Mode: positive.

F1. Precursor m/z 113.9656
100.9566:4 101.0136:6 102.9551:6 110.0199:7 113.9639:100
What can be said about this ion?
Likely inorganic or metal-containing ion. This scan alone may not settle the call. It comes off at 9.9 min.

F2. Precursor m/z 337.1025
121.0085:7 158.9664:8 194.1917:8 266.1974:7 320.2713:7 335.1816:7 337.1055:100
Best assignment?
Composition C18H18NaO5+; not identified further. Another ion of the same compound would help confirm this. It comes off at 9.4 min.

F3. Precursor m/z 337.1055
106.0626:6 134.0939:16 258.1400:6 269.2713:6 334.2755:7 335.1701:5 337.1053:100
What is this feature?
Composition C18H18NaO5+; not identified further. Another ion of the same compound would help confirm this. It comes off at 8.4 min.

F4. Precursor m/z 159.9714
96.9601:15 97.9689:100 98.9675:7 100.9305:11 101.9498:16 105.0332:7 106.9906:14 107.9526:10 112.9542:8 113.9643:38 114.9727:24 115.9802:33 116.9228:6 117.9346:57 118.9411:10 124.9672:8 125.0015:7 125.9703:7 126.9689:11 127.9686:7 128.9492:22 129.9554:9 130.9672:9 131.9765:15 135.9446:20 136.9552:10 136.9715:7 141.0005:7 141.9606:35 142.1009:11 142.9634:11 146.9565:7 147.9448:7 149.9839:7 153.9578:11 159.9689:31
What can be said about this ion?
Likely inorganic or metal-containing ion. It comes off at 10.0 min.

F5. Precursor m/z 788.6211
133.0858:7 134.0853:6 138.0649:7 189.1353:6 221.1369:6 269.1636:9 283.2548:7 293.2083:7[C18H29O3+] 296.2015:6[C20H26NO+] 307.1858:8[C18H27O4+] 365.1832:7[C20H30O4P+] 382.2973:7 388.3424:7[C22H46NO4+] 393.1212:7 476.2681:6 687.5470:7 762.4014:6 771.5820:9[C44H84O8P+ (NH3 lost)] 772.5914:7 773.6800:7 785.3923:6 785.5825:5 786.4843:4 786.5571:22 788.6106:100[precursor]
What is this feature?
Ion formula probably C44H87NO8P+. This scan alone may not settle the call. It comes off at 7.8 min.

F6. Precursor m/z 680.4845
107.9692:2 147.1196:4 171.1012:2 189.1656:3 227.2043:2 251.0474:11 252.0516:4 255.2366:3 299.7262:2 307.1088:7 313.3249:3 327.0782:38 328.0814:10 329.0887:3 337.1141:3 363.1678:3 364.1835:4 376.7938:2 383.1398:60[C22H24O4P+] 384.1448:19 439.2025:52[C26H32O4P+] 439.2604:3 440.2081:24 441.2085:3 453.2244:2 495.2655:30[C30H40O4P+] 496.2686:14 497.2794:3 561.3450:2 607.3848:11[C38H56O4P+ (C4H11N lost)] 608.3839:5[C37H55NO4P+ (C5H12 lost)] 609.4097:5[C38H58O4P+ (C4H9N lost)] 663.4525:100[C42H64O4P+ (NH3 lost)] 664.4575:72 665.4550:17 677.4630:2
Identity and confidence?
[M+NH4]+ of C42H63O4P, probably Tris(2,4-di-tert-butylphenyl)phosphate, CC(C)(C)c1ccc(OP(=O)(Oc2ccc(C(C)(C)C)cc2C(C)(C)C)Oc2ccc(C(C)(C)C)cc2C(C)(C)C)c(C(C)(C)C)c1. It comes off at 8.8 min.
Ranked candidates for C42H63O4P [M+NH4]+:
Tris(2,4-di-tert-butylphenyl)phosphate, CC(C)(C)c1ccc(OP(=O)(Oc2ccc(C(C)(C)C)cc2C(C)(C)C)Oc2ccc(C(C)(C)C)cc2C(C)(C)C)c(C(C)(C)C)c1, p=83%
none of these, p=17%

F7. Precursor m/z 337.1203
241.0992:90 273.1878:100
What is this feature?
Ion formula probably C16H23ClNaO4+. Another ion of the same compound would help confirm this. It comes off at 9.5 min.

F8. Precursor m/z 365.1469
134.0878:42 151.0951:67[C6H15O4+] 151.1171:40 152.1022:40[C7H15NNaO+] 158.9689:38 165.0802:40 243.1009:100[C15H15O3+] 280.8510:40
Annotation?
Ion formula probably C19H22N2NaO4+. Another ion of the same compound would help confirm this. It comes off at 9.5 min.

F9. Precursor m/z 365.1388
126.0976:3 130.0031:3 151.0947:3[C6H15O4+] 164.0829:3 165.0863:3[C8H14NaO2+] 167.0607:2 243.0985:5 365.1366:100[precursor]
What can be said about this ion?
Ion formula probably C20H22NaO5+. This scan alone may not settle the call. It comes off at 9.6 min.

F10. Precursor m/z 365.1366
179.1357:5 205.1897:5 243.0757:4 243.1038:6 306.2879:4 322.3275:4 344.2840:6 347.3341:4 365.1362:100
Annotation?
Ion formula probably C20H22NaO5+. Another ion of the same compound would help confirm this. It comes off at 7.7 min.

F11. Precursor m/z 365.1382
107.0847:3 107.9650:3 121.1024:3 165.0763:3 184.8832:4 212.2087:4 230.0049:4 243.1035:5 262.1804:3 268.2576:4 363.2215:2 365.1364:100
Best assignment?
Ion formula probably C20H22NaO5+. This scan alone may not settle the call. It comes off at 9.0 min.

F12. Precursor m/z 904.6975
115.1086:5 117.0908:5[C6H13O2+] 121.1002:3[C9H13+] 157.1217:3[C9H17O2+] 163.1165:3 173.1525:11[C10H21O2+] 174.1573:4 175.1304:4[C9H19O3+] 231.1936:10[C13H27O3+] 233.1729:3[C12H25O4+] 249.2169:3[C17H29O+] 289.2404:5 291.2270:3[C19H31O2+] 300.8940:3 309.2067:3 334.1774:3[C22H24NO2+] 349.2565:6[C18H37O6+] 351.2575:3 362.1766:3 365.1339:3 391.9868:3 406.3254:3 458.2341:4 463.3621:3[C25H51O7+] 484.3682:3 536.7997:3 589.3787:3[C27H57O13+] 607.2549:3 887.6457:3 887.6869:5 888.6731:6 899.2823:3 901.2628:3 901.6628:3 902.6882:5 904.6917:100
What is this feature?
Ion formula probably C46H98NO15+. Another ion of the same compound would help confirm this. It comes off at 7.9 min.

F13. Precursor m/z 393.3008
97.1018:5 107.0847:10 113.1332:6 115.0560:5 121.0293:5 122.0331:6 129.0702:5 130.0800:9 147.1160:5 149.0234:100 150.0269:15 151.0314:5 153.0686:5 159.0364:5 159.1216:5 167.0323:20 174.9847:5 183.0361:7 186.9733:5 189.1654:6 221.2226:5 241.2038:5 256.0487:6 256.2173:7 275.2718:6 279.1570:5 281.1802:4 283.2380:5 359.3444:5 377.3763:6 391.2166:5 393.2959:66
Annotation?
Ion formula probably C22H42NaO4+. Another ion of the same compound would help confirm this. It comes off at 8.4 min.

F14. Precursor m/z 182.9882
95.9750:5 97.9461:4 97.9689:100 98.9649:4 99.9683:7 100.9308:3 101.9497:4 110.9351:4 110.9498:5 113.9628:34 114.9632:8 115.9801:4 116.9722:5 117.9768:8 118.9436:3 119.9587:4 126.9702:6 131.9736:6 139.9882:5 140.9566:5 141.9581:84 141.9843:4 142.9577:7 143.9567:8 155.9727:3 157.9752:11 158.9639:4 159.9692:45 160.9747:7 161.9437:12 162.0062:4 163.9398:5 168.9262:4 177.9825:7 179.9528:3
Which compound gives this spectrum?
Likely inorganic or metal-containing ion. It comes off at 10.0 min.

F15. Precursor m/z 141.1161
98.0721:4[C4H8N3+ (C2H5N lost)] 112.0871:34[C5H10N3+ (CH3N lost)] 113.0908:7 116.9740:5 131.9621:4 141.1134:100[precursor]
Identity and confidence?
Tentatively Methenamine, C1N2CN3CN1CN(C2)C3 (C6H12N4, [M+H]+). It comes off at 9.8 min.
Ranked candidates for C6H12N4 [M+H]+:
Methenamine, C1N2CN3CN1CN(C2)C3, p=60%
1,3,5-triazatricyclo[3.3.1.03,7]nonan-7-amine, NC12CN3CN(CN1C3)C2, p=7%
1,3,5,7-tetrazatricyclo[5.1.1.13,5]decane, C1N2CN1CN1CN(C1)C2, p=4%
none of these, p=29%

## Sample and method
Organism: Homo sapiens
Acquired on: maXis
Run details: material: skin swab
Title: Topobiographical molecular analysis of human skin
